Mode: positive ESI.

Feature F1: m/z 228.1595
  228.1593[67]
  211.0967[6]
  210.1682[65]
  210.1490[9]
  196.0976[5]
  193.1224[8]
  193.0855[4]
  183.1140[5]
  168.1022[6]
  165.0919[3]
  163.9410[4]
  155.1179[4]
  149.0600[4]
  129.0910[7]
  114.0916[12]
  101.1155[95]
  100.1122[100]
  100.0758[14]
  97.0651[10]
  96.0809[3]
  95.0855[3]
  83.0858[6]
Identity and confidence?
The ion is C12H22NO3+. tR 4.3 min.

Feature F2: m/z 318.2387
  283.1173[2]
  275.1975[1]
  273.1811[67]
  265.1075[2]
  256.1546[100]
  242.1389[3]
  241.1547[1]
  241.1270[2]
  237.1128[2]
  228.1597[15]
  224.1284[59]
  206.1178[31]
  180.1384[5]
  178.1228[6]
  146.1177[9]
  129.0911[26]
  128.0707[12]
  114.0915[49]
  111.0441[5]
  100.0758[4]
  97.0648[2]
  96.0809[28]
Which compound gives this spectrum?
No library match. Tentative formulas, best first: C15H32N3O4+ 0.10. Losses from the precursor: C2H7N to 273.1811. By mass alone: 146.1177 C7H16NO2+, 129.0911 C7H13O2+, 128.0707 C6H10NO2+, 114.0915 C6H12NO+, 96.0809 C6H10N+. tR 4.3 min.

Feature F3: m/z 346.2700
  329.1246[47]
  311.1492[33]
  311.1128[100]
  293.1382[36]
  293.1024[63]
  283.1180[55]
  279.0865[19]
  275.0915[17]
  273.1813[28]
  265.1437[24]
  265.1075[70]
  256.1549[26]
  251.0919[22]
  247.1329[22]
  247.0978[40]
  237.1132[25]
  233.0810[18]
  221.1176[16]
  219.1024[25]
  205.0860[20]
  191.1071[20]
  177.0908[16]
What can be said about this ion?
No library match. No confident formula. tR 4.3 min.

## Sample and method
Source given for the study: environmental samples
Instrument: Q Exactive
Sample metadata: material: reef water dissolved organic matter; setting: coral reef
Dataset: Moorea2021 Diel PearlJam Recharge
Accession: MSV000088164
